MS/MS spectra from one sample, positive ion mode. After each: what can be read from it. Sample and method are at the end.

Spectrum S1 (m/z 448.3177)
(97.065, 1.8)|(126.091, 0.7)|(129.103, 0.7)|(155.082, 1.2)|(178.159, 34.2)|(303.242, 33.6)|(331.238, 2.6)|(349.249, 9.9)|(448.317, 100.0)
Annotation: Ion formula probably C25H42N3O4+. Class: Carboxylic acids and derivatives. tR 3.8 min.
Fragment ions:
  97.065 C6H9O+
  178.159 C12H20N+
  303.242 C19H31N2O+
  331.238 C20H31N2O2+
  349.249 C20H33N2O3+ (loss of C5H9NO)
  448.317 C25H42N3O4+ (precursor)

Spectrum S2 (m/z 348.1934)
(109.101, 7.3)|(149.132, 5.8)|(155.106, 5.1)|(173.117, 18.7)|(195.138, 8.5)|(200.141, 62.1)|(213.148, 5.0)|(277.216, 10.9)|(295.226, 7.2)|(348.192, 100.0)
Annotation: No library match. Candidate ion formulas, none certain: C16H31NO5P+ 0.33. Fragments with one fitting formula: 149.132 C11H17+, 109.101 C8H13+. tR 3.8 min.

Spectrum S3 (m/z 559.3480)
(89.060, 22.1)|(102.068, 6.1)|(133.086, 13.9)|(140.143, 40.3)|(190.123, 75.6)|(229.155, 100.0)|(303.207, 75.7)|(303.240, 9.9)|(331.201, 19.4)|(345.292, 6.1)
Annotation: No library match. No formula scored well. Fragments with one fitting formula: 140.143 C9H18N+, 89.060 C4H9O2+. Often a marker: 89.060 (polyethylene glycol unit); isomers are possible. tR 3.8 min.

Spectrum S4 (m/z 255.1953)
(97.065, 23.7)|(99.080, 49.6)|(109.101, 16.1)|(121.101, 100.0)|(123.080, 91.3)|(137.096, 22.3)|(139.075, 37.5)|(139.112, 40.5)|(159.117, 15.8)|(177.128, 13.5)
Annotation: C15H27O3+; most likely C15H26O3 as [M+H]+. No structure assigned. tR 3.7 min.
Fragment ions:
  97.065 C6H9O+
  99.080 C6H11O+
  109.101 C8H13+
  121.101 C9H13+
  123.080 C8H11O+
  137.096 C9H13O+
  139.075 C8H11O2+
  139.112 C9H15O+
  159.117 C12H15+ (loss of C3H12O3)
  177.128 C12H17O+ (loss of C3H10O2)

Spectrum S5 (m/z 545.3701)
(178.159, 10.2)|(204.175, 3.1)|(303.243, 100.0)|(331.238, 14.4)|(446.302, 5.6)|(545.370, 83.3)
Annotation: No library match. Candidate ion formulas, none certain: C30H49N4O5+ 0.24. tR 3.8 min.

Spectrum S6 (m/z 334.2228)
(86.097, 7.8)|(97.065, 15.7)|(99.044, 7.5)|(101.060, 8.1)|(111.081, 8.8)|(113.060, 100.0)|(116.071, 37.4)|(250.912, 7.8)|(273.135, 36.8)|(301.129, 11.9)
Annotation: Ion formula probably C16H32NO6+. The call may need more than this one scan. tR 3.8 min.
Fragment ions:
  97.065 C6H9O+
  99.044 C5H7O2+
  101.060 C5H9O2+
  111.081 C7H11O+
  113.060 C6H9O2+

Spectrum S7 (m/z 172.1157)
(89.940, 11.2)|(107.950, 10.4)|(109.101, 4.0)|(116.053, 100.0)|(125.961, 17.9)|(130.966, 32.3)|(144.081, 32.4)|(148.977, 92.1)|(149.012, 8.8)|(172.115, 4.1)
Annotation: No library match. No formula scored well. Mass differences fit C4H8 to 116.053. tR 3.9 min.

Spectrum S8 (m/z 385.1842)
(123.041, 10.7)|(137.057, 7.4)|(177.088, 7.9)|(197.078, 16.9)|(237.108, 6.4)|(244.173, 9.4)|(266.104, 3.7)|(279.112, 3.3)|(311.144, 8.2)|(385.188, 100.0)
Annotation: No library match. No formula scored well. tR 3.9 min.

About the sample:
Species: Amycolatopsis
Acquired on: Q-Exactive
Preparation in this study: Cell culture extracts analysed by LC-MS/MS on a Q-Exactive instrument.
Study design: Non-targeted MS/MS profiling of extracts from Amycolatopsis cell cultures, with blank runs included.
Method: Q-Exactive LC-MS/MS
Material: cell culture extract
Title: Amycolatopsis Extracts
Accession: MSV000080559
